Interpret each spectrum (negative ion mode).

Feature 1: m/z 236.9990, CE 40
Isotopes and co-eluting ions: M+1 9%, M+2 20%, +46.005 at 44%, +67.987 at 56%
92.9954(831) (C3F3- (loss of C3H3F3O3))
104.9946(2932) (C4F3- (loss of C2H3F3O3))
125.0028(786)
128.9972(1285)
132.9897(6655) (C5F3O- (loss of CH3F3O2))
149.0644(832)
152.9961(9999)
170.9892(1186)
173.0027(4941) (C5H2F5O- (loss of CHFO2))
193.0526(884)
197.0065(1077)
215.7760(3762)
216.9935(1874)
236.9989(5102) (C6H3F6O3- precursor)
Which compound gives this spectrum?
The ion is C6H3F6O3-. This scan alone may not settle the call. Confidence 0.96. RT = 317 s

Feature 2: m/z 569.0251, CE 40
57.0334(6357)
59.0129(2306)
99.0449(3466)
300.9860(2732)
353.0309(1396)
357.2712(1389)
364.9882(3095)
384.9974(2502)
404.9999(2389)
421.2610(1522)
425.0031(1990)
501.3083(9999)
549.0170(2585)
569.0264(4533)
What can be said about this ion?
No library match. Formula: undetermined. The spectrum may be mixed. RT = 384 s

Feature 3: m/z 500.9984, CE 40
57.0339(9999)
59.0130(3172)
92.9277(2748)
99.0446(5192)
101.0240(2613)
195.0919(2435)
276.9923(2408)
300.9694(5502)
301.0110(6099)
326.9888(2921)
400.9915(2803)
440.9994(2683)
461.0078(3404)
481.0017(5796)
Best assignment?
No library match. Formula: undetermined. The spectrum may be mixed. RT = 422 s

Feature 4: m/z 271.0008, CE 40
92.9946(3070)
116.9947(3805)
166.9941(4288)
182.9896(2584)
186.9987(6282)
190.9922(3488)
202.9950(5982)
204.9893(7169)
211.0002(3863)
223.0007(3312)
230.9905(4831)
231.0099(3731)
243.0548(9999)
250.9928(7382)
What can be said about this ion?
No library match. Formula: undetermined. Mass differences fit HF to 250.9928. The spectrum may be mixed. RT = 350 s

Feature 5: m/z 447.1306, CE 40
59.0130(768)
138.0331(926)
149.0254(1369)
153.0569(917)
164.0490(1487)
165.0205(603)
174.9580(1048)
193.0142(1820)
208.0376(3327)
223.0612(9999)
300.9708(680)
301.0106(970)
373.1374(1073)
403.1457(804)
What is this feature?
Ion formula probably C22H23O10-. This ion alone may not settle the call. The spectrum may be mixed. RT = 334 s

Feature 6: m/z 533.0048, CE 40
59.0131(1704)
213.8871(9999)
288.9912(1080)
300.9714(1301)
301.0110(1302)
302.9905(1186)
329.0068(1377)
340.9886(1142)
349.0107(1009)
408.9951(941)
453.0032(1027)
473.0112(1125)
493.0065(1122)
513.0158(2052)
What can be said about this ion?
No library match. Formula: undetermined. The spectrum may be mixed. RT = 395 s

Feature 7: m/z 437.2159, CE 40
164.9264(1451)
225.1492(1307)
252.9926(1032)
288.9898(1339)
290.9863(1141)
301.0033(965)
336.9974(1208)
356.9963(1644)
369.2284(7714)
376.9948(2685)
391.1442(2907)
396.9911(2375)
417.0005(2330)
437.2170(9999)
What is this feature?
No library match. Formula: undetermined. The spectrum may be mixed. RT = 401 s

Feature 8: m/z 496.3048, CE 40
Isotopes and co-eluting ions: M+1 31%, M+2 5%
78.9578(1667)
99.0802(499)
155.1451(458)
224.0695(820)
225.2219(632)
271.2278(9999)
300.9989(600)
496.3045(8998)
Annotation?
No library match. Ranked ion formulas (unconfirmed): C23H47NO8P- 0.88. Under C23H47NO8P-: main product ions: 99.0802 C6H11O-, 78.9578 O3P-. RT = 454 s

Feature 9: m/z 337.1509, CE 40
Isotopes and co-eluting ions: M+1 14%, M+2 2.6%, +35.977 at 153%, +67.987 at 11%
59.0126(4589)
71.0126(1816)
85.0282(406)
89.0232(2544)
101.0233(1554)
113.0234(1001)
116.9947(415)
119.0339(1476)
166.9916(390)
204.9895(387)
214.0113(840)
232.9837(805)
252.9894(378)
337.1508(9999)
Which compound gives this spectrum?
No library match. Formula: undetermined. RT = 338 s

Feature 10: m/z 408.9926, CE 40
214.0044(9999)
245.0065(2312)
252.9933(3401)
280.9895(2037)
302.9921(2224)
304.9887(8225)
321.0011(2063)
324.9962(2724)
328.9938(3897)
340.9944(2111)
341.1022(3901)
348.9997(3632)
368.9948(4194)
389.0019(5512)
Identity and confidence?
Likely copper adduct ion: CuC16H14N2O5S-. Confidence 0.53. The spectrum may be mixed. RT = 370 s

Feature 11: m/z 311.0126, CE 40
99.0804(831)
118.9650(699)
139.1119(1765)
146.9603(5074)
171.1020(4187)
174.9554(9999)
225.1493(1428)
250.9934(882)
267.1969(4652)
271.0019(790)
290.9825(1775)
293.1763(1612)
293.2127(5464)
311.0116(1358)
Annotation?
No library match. Formula: undetermined. The spectrum may be mixed. RT = 392 s

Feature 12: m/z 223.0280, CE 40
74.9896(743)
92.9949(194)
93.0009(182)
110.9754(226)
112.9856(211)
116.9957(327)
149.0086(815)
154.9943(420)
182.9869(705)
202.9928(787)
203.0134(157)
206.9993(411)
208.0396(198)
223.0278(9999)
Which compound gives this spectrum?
Ion formula probably C7H11O6S-. The call may need more than this one scan. RT = 455 s

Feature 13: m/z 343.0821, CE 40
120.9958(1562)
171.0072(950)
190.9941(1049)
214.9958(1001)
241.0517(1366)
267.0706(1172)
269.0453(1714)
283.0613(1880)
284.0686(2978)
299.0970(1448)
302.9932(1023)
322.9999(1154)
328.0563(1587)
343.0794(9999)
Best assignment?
Ion formula probably C18H15O7-. The spectrum may be mixed. RT = 339 s

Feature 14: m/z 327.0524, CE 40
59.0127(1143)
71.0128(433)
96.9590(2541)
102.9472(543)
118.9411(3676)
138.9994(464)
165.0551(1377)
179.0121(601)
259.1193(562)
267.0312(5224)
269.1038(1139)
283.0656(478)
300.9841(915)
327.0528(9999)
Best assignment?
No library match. Formula: undetermined. The spectrum may be mixed. RT = 318 s

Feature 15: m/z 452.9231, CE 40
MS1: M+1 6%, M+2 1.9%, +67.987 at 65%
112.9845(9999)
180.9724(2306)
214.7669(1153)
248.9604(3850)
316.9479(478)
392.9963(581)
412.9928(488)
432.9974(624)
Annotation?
Likely salt cluster ion: C7H7O14Na6-. Confidence 0.91. RT = 388 s

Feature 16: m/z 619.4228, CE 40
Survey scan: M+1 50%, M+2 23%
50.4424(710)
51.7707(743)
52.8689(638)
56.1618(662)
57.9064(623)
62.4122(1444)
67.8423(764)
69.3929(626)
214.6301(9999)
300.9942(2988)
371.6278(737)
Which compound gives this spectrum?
Ion formula probably C36H59O8-. This scan alone may not settle the call. Much of the strong signal is not assigned to this ion. RT = 445 s

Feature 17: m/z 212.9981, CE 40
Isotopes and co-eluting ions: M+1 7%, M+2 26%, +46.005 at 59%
104.9944(231) (C4F3- (loss of C3H2F2O2))
116.9947(590) (C5F3- (loss of C2H2F2O2))
125.0014(245) (C4HF4- (loss of C3HFO2))
128.9947(579)
144.9912(1301) (C3HF4O2- (loss of C4HF))
145.0089(927)
145.0496(168)
149.0012(257)
164.9962(1565)
172.9866(1048)
173.0040(268)
192.9933(1460)
193.0110(324)
212.9977(9999) (C7H2F5O2- precursor)
What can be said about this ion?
Likely formula C7H3F5O2 ([M-H]-, ion C7H2F5O2-). Confidence 0.87. RT = 327 s

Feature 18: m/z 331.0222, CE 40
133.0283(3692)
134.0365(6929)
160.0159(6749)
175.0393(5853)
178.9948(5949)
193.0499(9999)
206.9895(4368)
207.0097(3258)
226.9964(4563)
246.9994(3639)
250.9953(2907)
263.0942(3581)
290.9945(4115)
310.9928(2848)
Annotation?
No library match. Ranked ion formulas (unconfirmed): C12H12O9P- 0.37. The spectrum may be mixed. RT = 346 s

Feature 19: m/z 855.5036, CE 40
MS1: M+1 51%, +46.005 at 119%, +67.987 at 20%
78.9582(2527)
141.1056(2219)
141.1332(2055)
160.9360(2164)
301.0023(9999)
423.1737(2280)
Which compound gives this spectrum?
Ion formula probably C45H76O13P-. RT = 428 s

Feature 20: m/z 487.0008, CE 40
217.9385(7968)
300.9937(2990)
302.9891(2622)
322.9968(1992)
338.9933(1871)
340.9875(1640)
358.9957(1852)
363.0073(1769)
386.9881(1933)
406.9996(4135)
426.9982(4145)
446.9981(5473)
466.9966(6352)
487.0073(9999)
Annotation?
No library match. Formula: undetermined. The spectrum may be mixed. RT = 407 s

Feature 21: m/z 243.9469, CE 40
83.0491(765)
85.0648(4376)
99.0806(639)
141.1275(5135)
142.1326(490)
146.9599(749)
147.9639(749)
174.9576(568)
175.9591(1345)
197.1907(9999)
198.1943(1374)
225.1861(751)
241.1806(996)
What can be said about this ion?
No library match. Formula: undetermined. The spectrum may be mixed. RT = 448 s

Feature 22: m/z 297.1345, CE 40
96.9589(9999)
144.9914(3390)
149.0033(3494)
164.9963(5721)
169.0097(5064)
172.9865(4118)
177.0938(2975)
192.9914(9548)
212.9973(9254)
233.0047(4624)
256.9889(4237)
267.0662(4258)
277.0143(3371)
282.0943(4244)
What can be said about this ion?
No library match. Formula: undetermined. The spectrum may be mixed. RT = 326 s

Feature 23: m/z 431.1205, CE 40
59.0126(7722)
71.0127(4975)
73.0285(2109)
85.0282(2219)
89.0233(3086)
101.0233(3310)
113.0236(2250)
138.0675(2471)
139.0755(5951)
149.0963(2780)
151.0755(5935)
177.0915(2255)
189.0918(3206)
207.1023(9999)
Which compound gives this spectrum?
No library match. Formula: undetermined. The spectrum may be mixed. RT = 316 s

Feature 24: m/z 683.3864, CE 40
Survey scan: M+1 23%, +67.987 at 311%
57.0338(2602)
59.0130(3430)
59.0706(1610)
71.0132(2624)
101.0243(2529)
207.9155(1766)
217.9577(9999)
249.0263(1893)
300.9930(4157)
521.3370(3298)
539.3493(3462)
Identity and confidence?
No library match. Ranked ion formulas (unconfirmed): C27H64N4O9PS2- 0.18. RT = 356 s

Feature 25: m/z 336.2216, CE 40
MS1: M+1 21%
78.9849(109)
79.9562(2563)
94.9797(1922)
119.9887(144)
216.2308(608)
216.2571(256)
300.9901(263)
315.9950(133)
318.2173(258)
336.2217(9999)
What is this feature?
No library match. Ranked ion formulas (unconfirmed): C16H34NO4S- 0.63. The first would be C16H35NO4S as [M-H]-. Under C16H34NO4S-: main product ions: 216.2308 C13H30NO-, 94.9797 CH3O3S-, 78.9849 CH3O2S-. RT = 426 s

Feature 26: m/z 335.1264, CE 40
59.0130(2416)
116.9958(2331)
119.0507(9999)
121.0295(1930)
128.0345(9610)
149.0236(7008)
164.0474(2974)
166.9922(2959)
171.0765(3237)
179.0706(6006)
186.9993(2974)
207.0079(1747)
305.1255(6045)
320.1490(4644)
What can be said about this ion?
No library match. Formula: undetermined. The spectrum may be mixed. RT = 316 s

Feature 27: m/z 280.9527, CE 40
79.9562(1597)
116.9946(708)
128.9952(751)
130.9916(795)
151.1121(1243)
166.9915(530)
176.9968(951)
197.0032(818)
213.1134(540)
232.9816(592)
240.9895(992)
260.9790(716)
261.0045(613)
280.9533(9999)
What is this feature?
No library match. Formula: undetermined. The spectrum may be mixed. RT = 336 s

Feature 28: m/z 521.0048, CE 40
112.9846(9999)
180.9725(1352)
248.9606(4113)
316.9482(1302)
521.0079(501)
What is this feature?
Likely inorganic or metal-containing ion. Confidence 0.80. The spectrum may be mixed. RT = 404 s

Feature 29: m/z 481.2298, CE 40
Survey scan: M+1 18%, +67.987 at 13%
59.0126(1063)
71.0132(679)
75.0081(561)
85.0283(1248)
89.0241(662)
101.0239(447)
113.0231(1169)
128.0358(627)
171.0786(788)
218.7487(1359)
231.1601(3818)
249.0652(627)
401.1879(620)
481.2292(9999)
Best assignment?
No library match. Formula: undetermined. RT = 334 s

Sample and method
Sample origin: Triticum aestivum
Mass spectrometer: Thermo Q Exactive HF-X Orbitrap
Preparation in this study: Grains (100 mg) ground in liquid nitrogen, extracted with 80% methanol, diluted to 53% methanol. Hypersil Gold C18 column, 12-min gradient, Q Exactive HF-X, positive and negative polarity.
Run details: material: grain; method: negative polarity, C18; strain: Zhengmai 7698; extract: 80% methanol; sample source: wheat grains
Data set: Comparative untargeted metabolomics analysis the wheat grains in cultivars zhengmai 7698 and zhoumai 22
